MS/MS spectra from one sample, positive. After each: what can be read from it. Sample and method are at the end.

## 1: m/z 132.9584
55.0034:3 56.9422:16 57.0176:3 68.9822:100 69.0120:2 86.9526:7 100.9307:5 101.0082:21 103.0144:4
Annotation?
Likely inorganic or metal-containing ion. Confidence 0.80. Observed at 9.4 min.

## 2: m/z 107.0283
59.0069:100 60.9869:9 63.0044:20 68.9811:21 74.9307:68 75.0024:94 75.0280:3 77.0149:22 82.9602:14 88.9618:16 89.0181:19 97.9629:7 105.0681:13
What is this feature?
Mass differences fit H2O to 89.0181, CH4O to 75.0024. Observed at 9.4 min.

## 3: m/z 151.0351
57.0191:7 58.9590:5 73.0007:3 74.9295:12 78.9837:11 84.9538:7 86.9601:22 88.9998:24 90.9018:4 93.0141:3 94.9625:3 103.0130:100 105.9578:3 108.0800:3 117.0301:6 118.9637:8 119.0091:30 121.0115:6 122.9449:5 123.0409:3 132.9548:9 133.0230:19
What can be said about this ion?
Mass differences fit CH4O to 119.0091. Tentative formulas, best first: C3H7N2O5+ (score 0.38, explains 49%). Observed at 9.4 min.

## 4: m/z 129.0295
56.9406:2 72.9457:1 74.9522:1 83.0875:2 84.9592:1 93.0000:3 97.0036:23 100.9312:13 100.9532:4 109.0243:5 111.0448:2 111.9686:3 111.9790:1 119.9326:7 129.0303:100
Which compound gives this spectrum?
Mass differences fit HF to 109.0243, CH4O to 97.0036. Observed at 9.4 min.

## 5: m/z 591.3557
55.0550:25[C4H7+] 67.0549:21[C5H7+] 73.0638:20[C4H9O+] 87.0448:31[C4H7O2+] 89.0599:100[C4H9O2+ (piece *CCOCCO)] 133.0869:89[C6H13O3+ (piece *CCOCCOCCO)] 229.1106:17 387.7480:16 388.7854:21 409.2611:24 439.1641:19 441.2472:16 443.2565:14 467.8657:21 478.1878:15 491.2964:18 514.0585:17 529.0270:14 532.2971:33 534.1781:19 585.7349:26 586.2408:14
Best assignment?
[M+H]+ of C26H54O14, probably HO-PEG13-OH, OCCOCCOCCOCCOCCOCCOCCOCCOCCOCCOCCOCCOCCO. Confidence 0.82. Observed at 9.5 min.
Chance of each structure for C26H54O14 [M+H]+: HO-PEG13-OH, OCCOCCOCCOCCOCCOCCOCCOCCOCCOCCOCCOCCOCCO, p=82%; not listed, p=18%

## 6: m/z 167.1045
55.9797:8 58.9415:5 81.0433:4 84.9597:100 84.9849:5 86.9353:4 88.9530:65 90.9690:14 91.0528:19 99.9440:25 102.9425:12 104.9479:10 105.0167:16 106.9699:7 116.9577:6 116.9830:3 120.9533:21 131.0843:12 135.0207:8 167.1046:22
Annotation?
Tentative composition C8H16NaO2+. Another ion of the same compound would help confirm this. Much of the strong signal is not assigned to this ion. Observed at 9.5 min.

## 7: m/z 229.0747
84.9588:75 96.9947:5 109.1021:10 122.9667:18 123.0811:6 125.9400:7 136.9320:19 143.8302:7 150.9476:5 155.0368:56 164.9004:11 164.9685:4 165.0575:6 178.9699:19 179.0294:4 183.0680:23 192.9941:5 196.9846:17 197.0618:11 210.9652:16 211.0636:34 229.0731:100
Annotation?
Mass differences fit H2O to 211.0636, CH2O2 to 183.0680. Observed at 9.5 min.

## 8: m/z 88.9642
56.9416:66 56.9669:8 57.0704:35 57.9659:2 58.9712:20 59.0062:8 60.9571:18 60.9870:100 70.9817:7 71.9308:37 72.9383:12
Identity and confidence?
Likely inorganic or metal-containing ion. Confidence 0.80. Observed at 9.5 min.

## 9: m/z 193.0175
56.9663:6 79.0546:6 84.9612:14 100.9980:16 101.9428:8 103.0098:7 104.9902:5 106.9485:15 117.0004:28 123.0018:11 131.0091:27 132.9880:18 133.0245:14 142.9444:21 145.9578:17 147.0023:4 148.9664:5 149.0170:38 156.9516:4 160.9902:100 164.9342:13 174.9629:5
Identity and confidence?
Mass differences fit CH4O to 160.9902. Observed at 9.6 min.

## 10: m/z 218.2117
57.0692:11[C4H9+] 70.0623:2 71.0869:4[C5H11+] 88.0752:9[C4H10NO+] 88.1011:1 100.9934:1 102.0920:9[C5H12NO+] 106.0855:10[C4H12NO2+] 136.9281:4 144.9533:1 154.9758:4 156.1746:1[C10H22N+] 168.9828:3 174.1796:1 176.0421:1 200.2010:13[C12H26NO+] 200.9245:1 201.1105:1 218.2112:100[precursor]
Which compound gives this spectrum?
Tentatively 2-[2-hydroxyethyl(octyl)amino]ethanol, CCCCCCCCN(CCO)CCO (C12H27NO2, [M+H]+). Likely class: Organonitrogen compounds. Confidence 0.56. Observed at 9.8 min.
Chance of each structure: 2-[2-hydroxyethyl(octyl)amino]ethanol, CCCCCCCCN(CCO)CCO as [M+H]+, p=56%; Dodecanoic acid, CCCCCCCCCCCC(=O)O as [M+NH4]+, p=7%; not listed, p=37%

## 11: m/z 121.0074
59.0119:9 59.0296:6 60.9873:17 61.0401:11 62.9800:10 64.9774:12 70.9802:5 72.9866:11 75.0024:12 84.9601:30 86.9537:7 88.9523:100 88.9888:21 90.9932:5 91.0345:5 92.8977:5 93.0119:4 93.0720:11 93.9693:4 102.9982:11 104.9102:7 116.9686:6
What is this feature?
Likely inorganic or metal-containing ion. This scan alone may not settle the call. Confidence 0.77. Observed at 9.8 min.

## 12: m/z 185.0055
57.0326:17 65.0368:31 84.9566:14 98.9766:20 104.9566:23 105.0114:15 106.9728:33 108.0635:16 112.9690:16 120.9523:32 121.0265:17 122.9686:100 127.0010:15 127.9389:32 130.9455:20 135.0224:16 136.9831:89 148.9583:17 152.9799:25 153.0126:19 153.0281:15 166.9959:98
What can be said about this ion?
Likely inorganic or metal-containing ion. This scan alone may not settle the call. Confidence 0.76. Observed at 9.8 min.

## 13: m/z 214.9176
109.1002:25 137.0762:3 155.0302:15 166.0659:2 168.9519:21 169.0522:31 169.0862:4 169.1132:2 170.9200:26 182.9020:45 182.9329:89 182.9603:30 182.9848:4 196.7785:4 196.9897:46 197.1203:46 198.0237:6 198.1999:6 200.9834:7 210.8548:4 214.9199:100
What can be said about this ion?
Likely inorganic or metal-containing ion. This scan alone may not settle the call. Confidence 0.74. Observed at 9.8 min.

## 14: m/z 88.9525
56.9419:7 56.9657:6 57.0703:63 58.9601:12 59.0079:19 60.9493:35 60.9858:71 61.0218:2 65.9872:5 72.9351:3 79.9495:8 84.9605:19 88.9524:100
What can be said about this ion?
Likely inorganic or metal-containing ion. Confidence 0.80. Observed at 9.8 min.

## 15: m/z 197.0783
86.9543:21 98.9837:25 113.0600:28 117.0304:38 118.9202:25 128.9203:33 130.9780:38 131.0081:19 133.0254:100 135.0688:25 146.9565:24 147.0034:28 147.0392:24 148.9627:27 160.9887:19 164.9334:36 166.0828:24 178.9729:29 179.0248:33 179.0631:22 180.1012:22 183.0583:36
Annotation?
The ion is C8H14NaO4+. Another ion of the same compound would help confirm this. Much of the strong signal is not assigned to this ion. Observed at 9.9 min.

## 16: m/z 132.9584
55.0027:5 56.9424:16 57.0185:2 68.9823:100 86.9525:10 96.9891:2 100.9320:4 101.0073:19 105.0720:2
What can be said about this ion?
Likely inorganic or metal-containing ion. Confidence 0.80. Observed at 9.9 min.

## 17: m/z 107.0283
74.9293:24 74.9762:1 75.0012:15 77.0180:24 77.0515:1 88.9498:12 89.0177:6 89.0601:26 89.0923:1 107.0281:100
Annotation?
Mass differences fit H2O to 89.0177, CH2O to 77.0180, CH4O to 75.0012. Observed at 9.9 min.

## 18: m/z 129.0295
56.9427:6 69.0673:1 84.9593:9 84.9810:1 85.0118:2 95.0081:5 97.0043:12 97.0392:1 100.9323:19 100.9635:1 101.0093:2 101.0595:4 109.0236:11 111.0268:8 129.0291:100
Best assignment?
Likely inorganic or metal-containing ion. This scan alone may not settle the call. Confidence 0.67. Observed at 9.9 min.

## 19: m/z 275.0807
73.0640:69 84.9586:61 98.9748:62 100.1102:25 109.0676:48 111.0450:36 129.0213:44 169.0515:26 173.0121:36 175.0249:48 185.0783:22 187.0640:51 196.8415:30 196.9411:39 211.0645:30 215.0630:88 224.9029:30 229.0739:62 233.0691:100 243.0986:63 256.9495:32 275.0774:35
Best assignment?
Mass differences fit C2H2O to 233.0691, CH2O2 to 229.0739, CH2O2 + H2O to 211.0645, C6H10O4 to 129.0213. Tentative formulas, best first: C9H15N4O4S+ (score 0.09, explains 67%). Observed at 10.0 min.

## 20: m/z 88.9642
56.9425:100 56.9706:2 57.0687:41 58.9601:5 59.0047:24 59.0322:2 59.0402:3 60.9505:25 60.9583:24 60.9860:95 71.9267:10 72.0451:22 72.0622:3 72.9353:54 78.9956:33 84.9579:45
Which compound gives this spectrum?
Likely inorganic or metal-containing ion. Confidence 0.80. Observed at 10.0 min.

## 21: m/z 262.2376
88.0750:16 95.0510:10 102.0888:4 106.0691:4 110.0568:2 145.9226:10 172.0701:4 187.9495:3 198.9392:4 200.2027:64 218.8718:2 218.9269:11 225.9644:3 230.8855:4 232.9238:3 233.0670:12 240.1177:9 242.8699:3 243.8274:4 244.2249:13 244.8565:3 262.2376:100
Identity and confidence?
The ion is C14H32NO3+. This scan alone may not settle the call. Observed at 10.1 min.

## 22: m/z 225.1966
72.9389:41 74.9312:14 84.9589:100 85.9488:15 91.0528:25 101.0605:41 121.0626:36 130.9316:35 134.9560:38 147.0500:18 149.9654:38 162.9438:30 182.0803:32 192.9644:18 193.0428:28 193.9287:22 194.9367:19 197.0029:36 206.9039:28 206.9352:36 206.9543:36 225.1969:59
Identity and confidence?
Tentative composition C13H25N2O+. This scan alone may not settle the call. Much of the strong signal is not assigned to this ion. Observed at 10.2 min.

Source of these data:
Organism or sample type: Mus musculus
Mass spectrometer: 6545 Q-TOF LC/MS
Study design: Bronchoalveolar lavage fluid from mice with or without induced acute respiratory distress syndrome (ARDS) was profiled by untargeted metabolomics. ARDS mice were treated with engineered extracellular vesicles carrying IL10 or IL4, compared with LPS-only and sham groups and healthy controls.
Extract: chloroform-methanol-water (1:3:1)
Treatment: sham (no EV treatment)
Latitude and longitude as deposited: 40.00 N, 83.02 W
Material: bronchoalveolar lavage fluid
Health: ARDS model
Project: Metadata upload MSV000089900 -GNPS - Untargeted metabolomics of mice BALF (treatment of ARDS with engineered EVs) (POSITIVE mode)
